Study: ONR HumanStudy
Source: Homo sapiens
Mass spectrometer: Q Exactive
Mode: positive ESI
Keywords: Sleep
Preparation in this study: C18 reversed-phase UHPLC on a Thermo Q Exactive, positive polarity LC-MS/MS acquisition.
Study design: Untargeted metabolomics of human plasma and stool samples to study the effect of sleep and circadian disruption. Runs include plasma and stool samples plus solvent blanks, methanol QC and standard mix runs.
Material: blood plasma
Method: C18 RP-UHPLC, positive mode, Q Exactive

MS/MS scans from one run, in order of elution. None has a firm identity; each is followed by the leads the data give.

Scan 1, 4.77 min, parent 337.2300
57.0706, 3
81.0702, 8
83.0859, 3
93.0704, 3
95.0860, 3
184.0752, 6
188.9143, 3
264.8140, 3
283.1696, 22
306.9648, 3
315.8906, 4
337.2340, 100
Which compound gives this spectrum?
Fragments with one fitting formula: 95.0860 C7H11+, 93.0704 C7H9+, 83.0859 C6H11+, 81.0702 C6H9+, 57.0706 C4H9+.

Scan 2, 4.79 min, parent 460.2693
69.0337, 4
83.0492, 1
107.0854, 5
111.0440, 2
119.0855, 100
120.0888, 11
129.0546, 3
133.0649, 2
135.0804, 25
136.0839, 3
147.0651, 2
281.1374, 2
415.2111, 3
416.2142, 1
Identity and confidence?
Fragments with one fitting formula: 119.0855 C9H11+, 107.0854 C8H11+. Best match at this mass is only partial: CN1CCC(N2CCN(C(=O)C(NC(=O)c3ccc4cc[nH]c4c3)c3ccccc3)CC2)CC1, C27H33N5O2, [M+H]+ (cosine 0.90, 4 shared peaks).

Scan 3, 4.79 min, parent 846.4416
69.0337, 4 C4H5O+
83.0492, 1
107.0854, 5 C8H11+
111.0440, 2
119.0855, 100 C9H11+
120.0888, 9
129.0545, 3
133.0647, 2
135.0804, 30 C9H11O+
136.0838, 3
147.0650, 3
281.1374, 4 C15H21O5+
415.2110, 12 C24H31O6+
416.2148, 3
Annotation?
Ion formula probably C48H64NO12+. Another ion of the same compound would help confirm this. Estimated probability 0.70.

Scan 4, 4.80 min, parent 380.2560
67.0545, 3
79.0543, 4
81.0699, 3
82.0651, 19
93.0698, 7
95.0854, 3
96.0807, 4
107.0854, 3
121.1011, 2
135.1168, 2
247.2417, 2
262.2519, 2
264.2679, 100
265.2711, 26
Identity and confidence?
Likely the lipid SPBP 18:1;O2 (C18H38NO5P, [M+H]+).

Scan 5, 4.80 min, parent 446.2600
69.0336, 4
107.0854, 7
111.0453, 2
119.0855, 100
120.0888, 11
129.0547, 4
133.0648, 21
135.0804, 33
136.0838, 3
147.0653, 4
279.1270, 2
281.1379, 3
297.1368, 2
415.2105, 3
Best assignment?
Fragments with one fitting formula: 119.0855 C9H11+, 107.0854 C8H11+.

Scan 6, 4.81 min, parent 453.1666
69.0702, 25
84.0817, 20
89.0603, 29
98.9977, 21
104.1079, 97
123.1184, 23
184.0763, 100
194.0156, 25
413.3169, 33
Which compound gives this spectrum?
Fragments with one fitting formula: 104.1079 C5H14NO+, 89.0603 C4H9O2+, 84.0817 C5H10N+, 69.0702 C5H9+. Possible markers: 104.1079 (choline), 89.0603 (polyethylene glycol unit), 84.0817 (lysine or pipecolate immonium).

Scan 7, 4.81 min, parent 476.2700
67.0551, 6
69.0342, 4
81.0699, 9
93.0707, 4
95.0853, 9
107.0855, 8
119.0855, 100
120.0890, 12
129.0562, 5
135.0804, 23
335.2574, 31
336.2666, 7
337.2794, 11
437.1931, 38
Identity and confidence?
Fragments with one fitting formula: 119.0855 C9H11+, 107.0855 C8H11+, 95.0853 C7H11+, 81.0699 C6H9+, 67.0551 C5H7+.

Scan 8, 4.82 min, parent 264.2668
57.0703, 38 C4H9+
67.0548, 2 C5H7+
79.0546, 2 C6H7+
81.0706, 7 C6H9+
82.0652, 14 C5H8N+
93.0703, 3 C7H9+
95.0858, 4 C7H11+
107.0864, 2 C8H11+
109.1018, 5 C8H13+
135.0449, 2
191.1088, 3
209.1189, 2
219.1768, 3
264.2679, 100 C18H34N+ (precursor)
Identity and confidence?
Ion formula probably C18H34N+. A better scan would help confirm this. Estimated probability 0.87.

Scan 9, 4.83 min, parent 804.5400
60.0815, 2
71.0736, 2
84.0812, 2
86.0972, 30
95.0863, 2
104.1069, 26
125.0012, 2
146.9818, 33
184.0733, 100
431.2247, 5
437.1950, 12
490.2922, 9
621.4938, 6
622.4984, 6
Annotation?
Fragments with one fitting formula: 104.1069 C5H14NO+, 86.0972 C5H12N+. Possible markers: 104.1069 (choline).

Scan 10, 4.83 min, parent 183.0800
84.9597, 10
105.0334, 100 C7H5O+ benzoyl
106.0368, 9
113.9636, 14
114.9563, 11
115.9639, 9
116.9718, 15
117.9797, 27
118.9674, 13
131.9743, 7
132.9668, 9
141.9833, 7
161.9692, 8
183.0803, 19 C13H11O+ (precursor)
What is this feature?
Likely Benzophenone, O=C(c1ccccc1)c1ccccc1 (C13H10O, [M+H]+). Class: Benzene and substituted derivatives. Estimated probability 0.76.
Structure candidates for C13H10O [M+H]+, most likely first: 76% Benzophenone, O=C(c1ccccc1)c1ccccc1 | 24% not listed

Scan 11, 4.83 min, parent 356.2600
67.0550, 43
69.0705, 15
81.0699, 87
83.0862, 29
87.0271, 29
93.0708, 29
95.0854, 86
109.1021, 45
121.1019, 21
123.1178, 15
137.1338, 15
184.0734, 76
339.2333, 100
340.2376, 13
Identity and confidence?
Neutral losses: NH3 to 339.2333. Fragments with one fitting formula: 121.1019 C9H13+, 109.1021 C8H13+, 95.0854 C7H11+, 93.0708 C7H9+, 83.0862 C6H11+, 81.0699 C6H9+, 69.0705 C5H9+, 67.0550 C5H7+. Candidate ion formulas, none certain: C23H34NO2+ (67% of fragment height).

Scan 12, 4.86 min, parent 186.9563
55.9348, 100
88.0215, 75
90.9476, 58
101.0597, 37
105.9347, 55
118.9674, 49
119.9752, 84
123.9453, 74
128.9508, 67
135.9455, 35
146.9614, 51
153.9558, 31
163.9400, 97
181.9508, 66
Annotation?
Reads as inorganic or metal-containing ion. Estimated probability 0.80.

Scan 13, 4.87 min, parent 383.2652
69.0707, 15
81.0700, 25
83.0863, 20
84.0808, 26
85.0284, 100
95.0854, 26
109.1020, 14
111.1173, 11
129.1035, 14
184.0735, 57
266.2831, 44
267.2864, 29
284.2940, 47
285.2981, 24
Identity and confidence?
Fragments with one fitting formula: 111.1173 C8H15+, 109.1020 C8H13+, 95.0854 C7H11+, 85.0284 C4H5O2+, 84.0808 C5H10N+, 83.0863 C6H11+, 81.0700 C6H9+, 69.0707 C5H9+. Possible markers: 84.0808 (lysine or pipecolate immonium).

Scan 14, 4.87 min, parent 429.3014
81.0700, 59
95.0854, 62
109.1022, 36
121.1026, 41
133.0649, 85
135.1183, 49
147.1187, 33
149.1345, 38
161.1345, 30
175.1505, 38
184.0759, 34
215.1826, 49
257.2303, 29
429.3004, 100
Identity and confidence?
Fragments with one fitting formula: 95.0854 C7H11+, 81.0700 C6H9+.

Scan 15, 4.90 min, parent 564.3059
60.0816, 2
79.0551, 2
81.0707, 2
86.0964, 18 C5H12N+
91.0551, 2
93.0706, 1
104.1069, 100 C5H14NO+
105.1103, 5
146.9818, 15 C2H5NaO4P+
184.0737, 4
381.2457, 1
505.2325, 26 C25H39NaO7P+
506.2362, 9
564.3034, 4 C28H48NNaO7P+ (precursor)
What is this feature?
Tentatively the lipid LPC 20:5 (C28H48NO7P, [M+Na]+). Estimated probability 0.51.
